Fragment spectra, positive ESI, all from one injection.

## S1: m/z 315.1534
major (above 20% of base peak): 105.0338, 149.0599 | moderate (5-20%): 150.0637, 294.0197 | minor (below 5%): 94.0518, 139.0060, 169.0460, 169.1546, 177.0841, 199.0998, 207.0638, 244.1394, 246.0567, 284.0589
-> Assigned ions: 149.0599 C9H9O2+, 105.0338 C7H5O+. Ion formula probably C17H24NaO4+. It comes off at 0.8 min.
Structure candidates for C17H24O4 [M+Na]+, most likely first: 2-octanoyloxyethyl benzoate, CCCCCCCC(=O)OCCOC(=O)c1ccccc1, p=19%; 2-(2-ethylhexanoyloxy)ethyl benzoate, CCCCC(CC)C(=O)OCCOC(=O)c1ccccc1, p=5%; not listed, p=76%

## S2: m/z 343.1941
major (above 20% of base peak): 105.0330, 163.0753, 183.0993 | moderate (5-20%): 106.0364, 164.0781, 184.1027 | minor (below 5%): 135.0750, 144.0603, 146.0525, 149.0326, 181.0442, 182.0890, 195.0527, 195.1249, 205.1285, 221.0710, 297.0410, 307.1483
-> Ion formula probably C21H27O4+. It comes off at 1.4 min.

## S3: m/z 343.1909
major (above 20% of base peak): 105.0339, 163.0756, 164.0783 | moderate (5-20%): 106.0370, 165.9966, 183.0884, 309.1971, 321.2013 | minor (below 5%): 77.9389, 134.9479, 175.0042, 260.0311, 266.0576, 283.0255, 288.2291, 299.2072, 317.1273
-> Ion formula probably C21H27O4+. This scan alone may not settle the call. It comes off at 1.6 min.

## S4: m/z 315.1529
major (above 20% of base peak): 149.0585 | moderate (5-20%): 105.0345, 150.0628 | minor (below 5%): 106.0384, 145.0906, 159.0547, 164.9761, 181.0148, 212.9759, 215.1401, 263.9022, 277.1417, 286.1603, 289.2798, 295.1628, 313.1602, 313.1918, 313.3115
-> Ion formula probably C17H24NaO4+. It comes off at 1.8 min.
Structure candidates for C17H24O4 [M+Na]+, most likely first: 2-octanoyloxyethyl benzoate, CCCCCCCC(=O)OCCOC(=O)c1ccccc1, p=19%; 2-(2-ethylhexanoyloxy)ethyl benzoate, CCCCC(CC)C(=O)OCCOC(=O)c1ccccc1, p=5%; not listed, p=76%

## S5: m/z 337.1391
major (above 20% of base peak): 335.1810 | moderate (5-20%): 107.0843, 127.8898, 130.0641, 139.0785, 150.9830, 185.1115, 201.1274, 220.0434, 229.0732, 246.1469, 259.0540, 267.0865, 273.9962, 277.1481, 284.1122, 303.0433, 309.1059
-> Precursor loses C2H4 to 309.1059. Ion formula probably C19H22NaO4+. This ion alone may not settle the call. It comes off at 3.2 min.

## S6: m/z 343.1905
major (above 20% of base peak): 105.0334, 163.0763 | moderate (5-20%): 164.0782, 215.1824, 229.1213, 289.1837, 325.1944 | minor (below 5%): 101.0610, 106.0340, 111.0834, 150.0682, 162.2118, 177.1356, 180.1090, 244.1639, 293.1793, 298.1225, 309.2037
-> Ion formula probably C21H27O4+. It comes off at 3.3 min.

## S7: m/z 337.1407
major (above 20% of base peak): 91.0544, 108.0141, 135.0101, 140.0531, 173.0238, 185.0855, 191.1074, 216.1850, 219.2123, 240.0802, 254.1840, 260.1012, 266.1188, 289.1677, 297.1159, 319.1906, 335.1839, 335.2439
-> Ion formula probably C19H22NaO4+. This ion alone may not settle the call. It comes off at 3.3 min.

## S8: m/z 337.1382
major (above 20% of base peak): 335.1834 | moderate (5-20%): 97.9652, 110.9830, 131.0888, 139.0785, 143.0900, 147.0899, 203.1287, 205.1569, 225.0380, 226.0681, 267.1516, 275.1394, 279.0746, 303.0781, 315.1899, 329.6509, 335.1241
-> Ion formula probably C19H22NaO4+. This ion alone may not settle the call. It comes off at 3.4 min.

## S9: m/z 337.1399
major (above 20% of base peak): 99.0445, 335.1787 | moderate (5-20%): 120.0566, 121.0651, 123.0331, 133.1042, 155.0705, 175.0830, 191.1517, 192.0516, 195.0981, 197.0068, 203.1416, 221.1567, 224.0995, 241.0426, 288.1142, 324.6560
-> Ion formula probably C19H22NaO4+. This ion alone may not settle the call. It comes off at 3.5 min.

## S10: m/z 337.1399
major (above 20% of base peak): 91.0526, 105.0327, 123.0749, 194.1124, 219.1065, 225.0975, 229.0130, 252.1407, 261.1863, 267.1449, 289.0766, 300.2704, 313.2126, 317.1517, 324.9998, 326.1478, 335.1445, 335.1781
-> Ion formula probably C19H22NaO4+. This ion alone may not settle the call. It comes off at 3.5 min.

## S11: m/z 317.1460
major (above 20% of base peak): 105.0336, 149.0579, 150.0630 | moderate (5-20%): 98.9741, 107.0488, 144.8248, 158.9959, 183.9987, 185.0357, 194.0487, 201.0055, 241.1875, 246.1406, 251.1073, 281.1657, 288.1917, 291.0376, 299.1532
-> Ion formula probably C17H21N2O4+. This scan alone may not settle the call. It comes off at 3.6 min.

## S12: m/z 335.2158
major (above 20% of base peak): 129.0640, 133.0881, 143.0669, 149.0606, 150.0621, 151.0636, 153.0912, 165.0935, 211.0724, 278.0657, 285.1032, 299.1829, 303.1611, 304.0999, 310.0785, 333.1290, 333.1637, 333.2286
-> Ion formula probably C18H32NaO4+. This ion alone may not settle the call. It comes off at 3.7 min.

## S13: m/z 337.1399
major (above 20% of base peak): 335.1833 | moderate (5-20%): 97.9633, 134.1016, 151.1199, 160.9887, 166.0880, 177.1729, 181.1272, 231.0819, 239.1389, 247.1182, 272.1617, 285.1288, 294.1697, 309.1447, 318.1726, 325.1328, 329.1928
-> Precursor loses CO to 309.1447. Composition C19H22NaO4+; not identified further. This ion alone may not settle the call. It comes off at 3.8 min.

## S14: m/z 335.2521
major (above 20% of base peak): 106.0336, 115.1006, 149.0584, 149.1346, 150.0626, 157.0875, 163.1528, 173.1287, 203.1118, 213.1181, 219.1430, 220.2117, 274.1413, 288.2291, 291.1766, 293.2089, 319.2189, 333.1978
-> Ion formula probably C19H36NaO3+. This ion alone may not settle the call. It comes off at 4.8 min.

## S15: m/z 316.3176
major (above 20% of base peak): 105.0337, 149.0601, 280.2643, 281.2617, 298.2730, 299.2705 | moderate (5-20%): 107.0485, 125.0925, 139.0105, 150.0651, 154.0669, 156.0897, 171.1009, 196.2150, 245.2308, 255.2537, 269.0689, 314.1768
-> Ion formula probably C19H42NO2+. This scan alone may not settle the call. It comes off at 4.9 min.

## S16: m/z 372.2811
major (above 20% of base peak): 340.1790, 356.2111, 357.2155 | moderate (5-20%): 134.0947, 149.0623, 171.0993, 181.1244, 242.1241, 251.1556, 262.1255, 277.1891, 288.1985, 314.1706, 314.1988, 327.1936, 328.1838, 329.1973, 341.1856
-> Ion formula probably C19H38N3O4+. This scan alone may not settle the call. Much of the strong signal is not assigned to this ion. It comes off at 5.1 min.

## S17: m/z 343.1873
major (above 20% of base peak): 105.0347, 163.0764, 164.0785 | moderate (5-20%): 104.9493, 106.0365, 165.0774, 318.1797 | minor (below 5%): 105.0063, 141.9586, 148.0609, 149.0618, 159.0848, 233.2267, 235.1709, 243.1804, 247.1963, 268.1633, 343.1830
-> Ion formula probably C21H27O4+. This scan alone may not settle the call. It comes off at 5.5 min.

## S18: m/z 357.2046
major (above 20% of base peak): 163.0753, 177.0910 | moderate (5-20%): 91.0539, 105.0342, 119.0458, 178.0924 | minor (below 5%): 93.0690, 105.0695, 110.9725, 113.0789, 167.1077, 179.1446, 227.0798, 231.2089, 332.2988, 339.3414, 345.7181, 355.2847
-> Ion C22H29O4+, likely [M+H]+ of C22H28O4; structure open. It comes off at 6.4 min.

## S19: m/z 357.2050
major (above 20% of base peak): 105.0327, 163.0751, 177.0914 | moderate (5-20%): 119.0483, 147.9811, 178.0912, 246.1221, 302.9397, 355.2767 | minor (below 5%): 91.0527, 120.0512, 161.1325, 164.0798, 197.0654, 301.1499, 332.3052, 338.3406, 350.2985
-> Ion C22H29O4+, likely [M+H]+ of C22H28O4; structure open. It comes off at 6.4 min.

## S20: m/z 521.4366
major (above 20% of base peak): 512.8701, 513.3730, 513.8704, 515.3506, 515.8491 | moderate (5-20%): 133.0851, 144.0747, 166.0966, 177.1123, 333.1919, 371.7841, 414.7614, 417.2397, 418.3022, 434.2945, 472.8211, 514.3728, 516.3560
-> Ion formula probably C29H61O7+. It comes off at 7.1 min.

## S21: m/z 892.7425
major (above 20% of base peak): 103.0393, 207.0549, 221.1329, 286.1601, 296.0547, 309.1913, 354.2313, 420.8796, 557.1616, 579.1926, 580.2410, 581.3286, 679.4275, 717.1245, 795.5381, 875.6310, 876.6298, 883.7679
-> Ion formula probably C57H98NO6+. It comes off at 7.2 min.

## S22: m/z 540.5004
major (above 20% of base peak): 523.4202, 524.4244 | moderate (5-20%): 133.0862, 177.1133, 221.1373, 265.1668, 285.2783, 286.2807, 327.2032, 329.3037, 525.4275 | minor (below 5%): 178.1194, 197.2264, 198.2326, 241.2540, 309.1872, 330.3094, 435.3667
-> Peaks explained: 329.3037 C20H41O3+, 285.2783 C18H37O2+, 197.2264 C14H29+. Ion formula probably C33H66NO4+. Much of the strong signal is not assigned to this ion. It comes off at 7.3 min.

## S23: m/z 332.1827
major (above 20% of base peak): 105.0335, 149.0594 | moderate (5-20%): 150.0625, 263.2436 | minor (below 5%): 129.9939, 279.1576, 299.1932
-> Ion formula probably C19H26NO4+. This scan alone may not settle the call. It comes off at 9.4 min.

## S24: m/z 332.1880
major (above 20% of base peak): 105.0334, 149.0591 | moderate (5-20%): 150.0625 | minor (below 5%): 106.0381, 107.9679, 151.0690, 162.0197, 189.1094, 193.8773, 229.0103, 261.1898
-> Ion formula probably C19H26NO4+. This scan alone may not settle the call. It comes off at 9.4 min.

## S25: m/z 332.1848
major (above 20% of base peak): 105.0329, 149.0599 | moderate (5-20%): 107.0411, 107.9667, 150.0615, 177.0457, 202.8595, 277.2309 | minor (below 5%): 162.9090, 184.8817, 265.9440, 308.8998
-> Ion formula probably C19H26NO4+. This scan alone may not settle the call. It comes off at 9.5 min.

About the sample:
Sample origin: Homo sapiens
MS platform: maXis
Material: skin swab
Study: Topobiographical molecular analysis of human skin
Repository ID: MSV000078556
